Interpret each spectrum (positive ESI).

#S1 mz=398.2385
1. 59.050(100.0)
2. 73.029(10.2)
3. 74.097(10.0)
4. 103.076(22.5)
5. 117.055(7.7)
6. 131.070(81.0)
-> Ion C17H36NO9+, likely [M+NH4]+ of C17H32O9; structure open. Estimated probability 0.89. RT 5.4 min.
Fragment ions: 59.050 C3H7O+ | 73.029 C3H5O2+ | 103.076 C5H11O2+ | 117.055 C5H9O3+ | 131.070 C6H11O3+

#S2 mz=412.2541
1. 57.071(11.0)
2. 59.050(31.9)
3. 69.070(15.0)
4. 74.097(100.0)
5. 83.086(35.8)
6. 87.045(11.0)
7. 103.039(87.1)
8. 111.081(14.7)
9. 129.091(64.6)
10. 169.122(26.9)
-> Ion formula C18H38NO9+; adduct and structure open. A better scan would help confirm this. Estimated probability 0.94. RT 5.4 min.
Fragment ions: 57.071 C4H9+ | 59.050 C3H7O+ | 69.070 C5H9+ | 83.086 C6H11+ | 87.045 C4H7O2+ | 103.039 C4H7O3+ | 111.081 C7H11O+ | 129.091 C7H13O2+ | 169.122 C10H17O2+

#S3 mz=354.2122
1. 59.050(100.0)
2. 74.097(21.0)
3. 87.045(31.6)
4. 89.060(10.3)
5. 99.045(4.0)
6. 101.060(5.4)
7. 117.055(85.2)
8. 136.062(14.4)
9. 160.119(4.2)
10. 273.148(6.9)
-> Best ion formula, uncertain: C15H32NO8+. Estimated probability 0.78. RT 5.6 min.
Fragment ions: 59.050 C3H7O+ | 87.045 C4H7O2+ | 89.060 C4H9O2+ | 99.045 C5H7O2+ | 101.060 C5H9O2+ | 117.055 C5H9O3+

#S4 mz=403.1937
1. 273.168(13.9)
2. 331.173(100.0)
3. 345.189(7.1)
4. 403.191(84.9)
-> Candidate ion formulas, none certain: C17H32NaO9+ (71% of fragment height). If right, neutral C17H32O9, [M+Na]+. Under C17H32NaO9+: assigned ions: 345.189 C15H30NaO7+, 331.173 C14H28NaO7+, 273.168 C12H26NaO5+. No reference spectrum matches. RT 5.4 min.

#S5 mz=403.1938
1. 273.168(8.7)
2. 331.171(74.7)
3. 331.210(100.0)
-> Ion C17H32NaO9+, likely [M+Na]+ of C17H32O9; structure open. Estimated probability 0.83. RT 5.6 min.
Possible structures for C17H32O9 [M+Na]+ (probability): C=COCCOCCOCCOCCOCCOCCOCCC(=O)O (43%) | C=CCOCCOCCOCCOCCOCCOCCOCC(=O)O (20%) | something else (37%)
Fragment ions: 273.168 C12H26NaO5+ | 331.210 C15H32NaO6+

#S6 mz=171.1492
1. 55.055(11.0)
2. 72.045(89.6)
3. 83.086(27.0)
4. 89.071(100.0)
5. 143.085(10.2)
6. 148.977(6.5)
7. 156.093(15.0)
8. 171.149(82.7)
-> [M+H]+ of C9H18N2O; best candidate, uncertain: 3-Cyclohexyl-1,1-dimethylurea, CN(C)C(=O)NC1CCCCC1. Estimated probability 0.55. RT 5.2 min.
Possible structures for C9H18N2O [M+H]+ (probability): 3-Cyclohexyl-1,1-dimethylurea, CN(C)C(=O)NC1CCCCC1 (55%) | something else (45%)
Fragment ions: 55.055 C4H7+ | 72.045 C3H6NO+ | 83.086 C6H11+ | 89.071 C3H9N2O+ | 171.149 C9H19N2O+ precursor

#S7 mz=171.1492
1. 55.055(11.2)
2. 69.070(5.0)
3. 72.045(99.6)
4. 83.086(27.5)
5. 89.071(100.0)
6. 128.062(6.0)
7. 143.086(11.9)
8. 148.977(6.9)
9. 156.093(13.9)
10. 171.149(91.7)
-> [M+H]+ of C9H18N2O; best candidate, uncertain: 3-Cyclohexyl-1,1-dimethylurea, CN(C)C(=O)NC1CCCCC1. Estimated probability 0.54. RT 5.8 min.
Possible structures for C9H18N2O [M+H]+ (probability): 3-Cyclohexyl-1,1-dimethylurea, CN(C)C(=O)NC1CCCCC1 (54%) | something else (46%)
Fragment ions: 55.055 C4H7+ | 69.070 C5H9+ | 72.045 C3H6NO+ | 83.086 C6H11+ | 89.071 C3H9N2O+ | 171.149 C9H19N2O+ precursor

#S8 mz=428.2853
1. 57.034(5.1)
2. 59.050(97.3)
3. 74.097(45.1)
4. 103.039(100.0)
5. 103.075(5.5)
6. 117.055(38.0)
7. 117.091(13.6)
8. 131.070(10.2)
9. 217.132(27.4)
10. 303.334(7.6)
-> Best ion formula, uncertain: C19H42NO9+. Likely class: Carboxylic acids and derivatives. Estimated probability 0.89. RT 5.3 min.
Fragment ions: 57.034 C3H5O+ | 59.050 C3H7O+ | 103.039 C4H7O3+ | 103.075 C5H11O2+ | 117.055 C5H9O3+ | 117.091 C6H13O2+ | 131.070 C6H11O3+

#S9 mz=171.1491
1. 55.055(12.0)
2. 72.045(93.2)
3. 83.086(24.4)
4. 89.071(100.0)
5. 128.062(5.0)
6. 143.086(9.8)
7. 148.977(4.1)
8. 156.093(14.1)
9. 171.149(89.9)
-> Ion C9H19N2O+, likely [M+H]+ of C9H18N2O; structure open. Estimated probability 0.89. RT 5.0 min.
Possible structures for C9H18N2O [M+H]+ (probability): 3-Cyclohexyl-1,1-dimethylurea, CN(C)C(=O)NC1CCCCC1 (23%) | something else (77%)
Fragment ions: 55.055 C4H7+ | 72.045 C3H6NO+ | 83.086 C6H11+ | 89.071 C3H9N2O+ | 171.149 C9H19N2O+ precursor

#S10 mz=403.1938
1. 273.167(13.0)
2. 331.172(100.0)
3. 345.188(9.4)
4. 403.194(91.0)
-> Ion C17H32NaO9+, likely [M+Na]+ of C17H32O9; structure open. Estimated probability 0.83. RT 5.3 min.
Possible structures for C17H32O9 [M+Na]+ (probability): C=CCOCCOCCOCCOCCOCCOCCOCC(=O)O (21%) | C=COCCOCCOCCOCCOCCOCCOCCC(=O)O (13%) | C=CC(=O)OCCOCCOCCOCCOCCOCCOCCO (4%) | something else (62%)
Fragment ions: 273.167 C12H26NaO5+ | 331.172 C14H28NaO7+ | 345.188 C15H30NaO7+ | 403.194 C17H32NaO9+ precursor

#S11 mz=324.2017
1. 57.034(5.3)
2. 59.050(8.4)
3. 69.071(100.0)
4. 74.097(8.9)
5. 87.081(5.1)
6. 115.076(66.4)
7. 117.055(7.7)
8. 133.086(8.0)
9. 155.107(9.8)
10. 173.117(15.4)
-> Best ion formula, uncertain: C14H30NO7+. Estimated probability 0.51. RT 5.7 min.
Fragment ions: 57.034 C3H5O+ | 59.050 C3H7O+ | 69.071 C5H9+ | 87.081 C5H11O+ | 115.076 C6H11O2+ | 117.055 C5H9O3+ | 133.086 C6H13O3+ | 155.107 C9H15O2+ | 173.117 C9H17O3+

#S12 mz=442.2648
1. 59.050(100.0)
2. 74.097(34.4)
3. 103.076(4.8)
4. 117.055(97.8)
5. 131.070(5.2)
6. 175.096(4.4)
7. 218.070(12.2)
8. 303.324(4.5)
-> Best ion formula, uncertain: C19H40NO10+. Estimated probability 0.83. RT 5.7 min.
Fragment ions: 59.050 C3H7O+ | 103.076 C5H11O2+ | 117.055 C5H9O3+ | 131.070 C6H11O3+

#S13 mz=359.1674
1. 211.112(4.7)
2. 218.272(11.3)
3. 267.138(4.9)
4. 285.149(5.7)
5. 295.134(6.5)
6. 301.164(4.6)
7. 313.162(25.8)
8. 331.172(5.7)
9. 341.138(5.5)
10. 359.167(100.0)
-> Best ion formula, uncertain: C15H28NaO8+. This ion alone may not settle the call. Estimated probability 0.73. RT 5.6 min.
Fragment ions: 301.164 C15H25O6+ | 313.162 C14H26NaO6+ | 359.167 C15H28NaO8+ precursor

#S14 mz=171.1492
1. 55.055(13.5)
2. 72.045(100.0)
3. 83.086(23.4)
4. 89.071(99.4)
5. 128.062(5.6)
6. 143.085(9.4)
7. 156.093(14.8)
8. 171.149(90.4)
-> Ion C9H19N2O+, likely [M+H]+ of C9H18N2O; structure open. Estimated probability 0.89. RT 5.7 min.
Possible structures for C9H18N2O [M+H]+ (probability): 3-Cyclohexyl-1,1-dimethylurea, CN(C)C(=O)NC1CCCCC1 (23%) | something else (77%)
Fragment ions: 55.055 C4H7+ | 72.045 C3H6NO+ | 83.086 C6H11+ | 89.071 C3H9N2O+ | 171.149 C9H19N2O+ precursor

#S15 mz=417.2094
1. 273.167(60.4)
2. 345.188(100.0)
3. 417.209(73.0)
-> Ion C18H34NaO9+, likely [M+Na]+ of C18H34O9; structure open. Estimated probability 0.77. RT 5.7 min.
Possible structures for C18H34O9 [M+Na]+ (probability): C=CCOCCOCCOCCOCCOCCOCCOCCC(=O)O (9%) | CCCCOCCOCCOCCOCCOCCC(=O)OCCC(=O)O (in silico) (4%) | something else (87%)
Fragment ions: 273.167 C12H26NaO5+ | 345.188 C15H30NaO7+ | 417.209 C18H34NaO9+ precursor

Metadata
Source given for the study: environmental samples
Mass spectrometer: Q Exactive HF
Preparation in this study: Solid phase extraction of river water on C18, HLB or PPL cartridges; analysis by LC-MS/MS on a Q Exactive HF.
Sample: material: river water dissolved organic matter; extract: C18 solid phase extraction
Title: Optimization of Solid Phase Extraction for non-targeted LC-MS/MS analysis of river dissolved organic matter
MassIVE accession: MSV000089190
